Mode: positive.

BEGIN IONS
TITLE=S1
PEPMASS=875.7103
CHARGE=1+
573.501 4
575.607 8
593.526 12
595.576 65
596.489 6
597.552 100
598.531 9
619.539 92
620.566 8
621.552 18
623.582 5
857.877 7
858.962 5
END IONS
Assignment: Ion formula C55H96NaO6+; adduct and structure open. This scan alone may not settle the call. Retention 27.0 min.

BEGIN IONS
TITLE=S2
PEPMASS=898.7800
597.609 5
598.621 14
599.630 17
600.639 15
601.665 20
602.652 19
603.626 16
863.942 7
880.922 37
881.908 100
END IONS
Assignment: Ion formula C57H102NO6+; adduct and structure open. The selected precursor is its M+2 isotope peak. Retention 27.0 min.

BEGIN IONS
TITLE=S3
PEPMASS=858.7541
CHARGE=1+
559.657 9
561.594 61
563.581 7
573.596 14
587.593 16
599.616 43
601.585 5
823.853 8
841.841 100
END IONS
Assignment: Ion formula C54H100NO6+; adduct and structure open. This scan alone may not settle the call. Retention 27.0 min.

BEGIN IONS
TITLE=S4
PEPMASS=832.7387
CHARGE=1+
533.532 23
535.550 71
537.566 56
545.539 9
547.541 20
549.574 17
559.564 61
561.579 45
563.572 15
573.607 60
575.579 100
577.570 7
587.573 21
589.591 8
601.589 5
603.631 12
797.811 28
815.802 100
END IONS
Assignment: Ion formula probably C52H98NO6+. Retention 27.1 min.

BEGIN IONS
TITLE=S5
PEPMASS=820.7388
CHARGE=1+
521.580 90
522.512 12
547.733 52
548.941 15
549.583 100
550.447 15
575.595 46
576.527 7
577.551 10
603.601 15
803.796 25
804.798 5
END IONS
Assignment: Ion formula C51H98NO6+; adduct and structure open. This scan alone may not settle the call. Retention 27.1 min.

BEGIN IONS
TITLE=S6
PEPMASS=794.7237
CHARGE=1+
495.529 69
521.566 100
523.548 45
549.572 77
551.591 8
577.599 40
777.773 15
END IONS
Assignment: Ion formula probably C49H96NO6+. This scan alone may not settle the call. Retention 27.2 min.

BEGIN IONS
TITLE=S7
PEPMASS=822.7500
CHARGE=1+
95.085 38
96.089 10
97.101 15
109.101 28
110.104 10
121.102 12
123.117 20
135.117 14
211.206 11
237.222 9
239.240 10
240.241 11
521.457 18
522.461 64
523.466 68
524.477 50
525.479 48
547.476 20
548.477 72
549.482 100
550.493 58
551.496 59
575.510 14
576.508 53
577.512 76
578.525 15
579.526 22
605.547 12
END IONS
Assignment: Ion formula probably C51H98NO6+. The selected precursor is its M+2 isotope peak. Retention 27.2 min.

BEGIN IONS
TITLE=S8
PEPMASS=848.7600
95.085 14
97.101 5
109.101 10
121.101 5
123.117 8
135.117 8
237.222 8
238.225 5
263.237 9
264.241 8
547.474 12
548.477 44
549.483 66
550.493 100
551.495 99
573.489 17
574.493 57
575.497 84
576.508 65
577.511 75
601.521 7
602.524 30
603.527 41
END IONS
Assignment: Ion formula C53H100NO6+; adduct and structure open. The selected precursor is its M+2 isotope peak. Retention 27.2 min.

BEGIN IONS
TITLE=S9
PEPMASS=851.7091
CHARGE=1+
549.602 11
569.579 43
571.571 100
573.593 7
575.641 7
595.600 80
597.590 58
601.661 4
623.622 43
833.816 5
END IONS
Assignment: Ion formula C53H96NaO6+; adduct and structure open. This scan alone may not settle the call. Retention 27.3 min.

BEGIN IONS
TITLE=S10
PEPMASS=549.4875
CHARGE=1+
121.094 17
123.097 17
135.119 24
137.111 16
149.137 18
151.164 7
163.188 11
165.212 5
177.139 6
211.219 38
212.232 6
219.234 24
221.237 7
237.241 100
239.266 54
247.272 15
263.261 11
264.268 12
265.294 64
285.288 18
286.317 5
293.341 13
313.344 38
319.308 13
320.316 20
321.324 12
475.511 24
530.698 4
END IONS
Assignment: Ion formula C35H65O4+; adduct and structure open. This scan alone may not settle the call. Retention 27.3 min.

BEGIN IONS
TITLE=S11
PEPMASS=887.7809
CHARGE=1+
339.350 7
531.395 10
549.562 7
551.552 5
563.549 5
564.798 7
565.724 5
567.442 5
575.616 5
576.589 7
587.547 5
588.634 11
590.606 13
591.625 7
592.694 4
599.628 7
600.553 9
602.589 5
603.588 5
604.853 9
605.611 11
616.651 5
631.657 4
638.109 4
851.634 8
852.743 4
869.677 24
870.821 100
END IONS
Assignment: Ion formula probably C55H103N2O6+. Another ion of the same compound would help confirm this. Retention 27.3 min.

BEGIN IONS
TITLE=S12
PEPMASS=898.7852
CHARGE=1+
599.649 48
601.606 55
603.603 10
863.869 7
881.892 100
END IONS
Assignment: Ion formula C57H104NO6+; adduct and structure open. This scan alone may not settle the call. Retention 27.3 min.

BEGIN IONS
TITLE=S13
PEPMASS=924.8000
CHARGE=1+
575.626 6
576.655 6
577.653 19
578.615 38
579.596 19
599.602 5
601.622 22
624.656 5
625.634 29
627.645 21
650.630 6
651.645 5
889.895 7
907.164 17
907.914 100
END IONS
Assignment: Ion formula probably C59H106NO6+. Much of the strong signal is not assigned to this ion. Retention 27.4 min.

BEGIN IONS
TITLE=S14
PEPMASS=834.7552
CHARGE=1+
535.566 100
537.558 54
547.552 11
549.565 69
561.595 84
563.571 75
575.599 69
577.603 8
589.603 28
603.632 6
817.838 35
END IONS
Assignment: Ion formula C52H100NO6+; adduct and structure open. This scan alone may not settle the call. Retention 27.4 min.

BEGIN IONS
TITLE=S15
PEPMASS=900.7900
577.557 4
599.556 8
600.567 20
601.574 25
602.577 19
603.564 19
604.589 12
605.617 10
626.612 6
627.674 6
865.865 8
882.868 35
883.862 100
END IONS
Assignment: Ion formula probably C57H104NO6+. The selected precursor is its M+2 isotope peak. Retention 27.4 min.

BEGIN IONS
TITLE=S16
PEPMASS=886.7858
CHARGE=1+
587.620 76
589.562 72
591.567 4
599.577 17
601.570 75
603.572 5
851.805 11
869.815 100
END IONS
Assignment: Ion formula probably C56H104NO6+. Much of the strong signal is not assigned to this ion. Retention 27.5 min.

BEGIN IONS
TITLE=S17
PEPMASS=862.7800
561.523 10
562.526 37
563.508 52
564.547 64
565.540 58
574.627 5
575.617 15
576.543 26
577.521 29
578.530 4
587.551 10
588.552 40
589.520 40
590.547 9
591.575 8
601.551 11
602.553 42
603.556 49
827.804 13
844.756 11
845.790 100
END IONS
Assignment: Ion formula probably C54H102NO6+. The selected precursor is its M+2 isotope peak. Retention 27.5 min.

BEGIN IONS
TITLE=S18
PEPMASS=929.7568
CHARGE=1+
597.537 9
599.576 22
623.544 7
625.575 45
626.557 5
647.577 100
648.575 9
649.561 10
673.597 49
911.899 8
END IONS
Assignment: C59H102NaO6+; most likely C59H102O6 as [M+Na]+. No structure assigned. Likely class: Glycerolipids. This scan alone may not settle the call. Estimated probability 0.90. Retention 27.6 min.

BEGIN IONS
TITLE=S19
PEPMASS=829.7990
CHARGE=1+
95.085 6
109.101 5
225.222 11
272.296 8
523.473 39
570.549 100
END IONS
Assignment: By mass alone: 109.101 C8H13+, 95.085 C7H11+. No formula scored well. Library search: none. Retention 27.6 min.

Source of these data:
Acquired on: LTQ Velos ETD
Study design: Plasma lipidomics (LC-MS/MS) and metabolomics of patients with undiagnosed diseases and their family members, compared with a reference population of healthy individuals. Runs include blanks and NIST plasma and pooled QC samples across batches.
Run type: pooled QC
Method: LC-MS/MS lipidomics, positive mode
Project: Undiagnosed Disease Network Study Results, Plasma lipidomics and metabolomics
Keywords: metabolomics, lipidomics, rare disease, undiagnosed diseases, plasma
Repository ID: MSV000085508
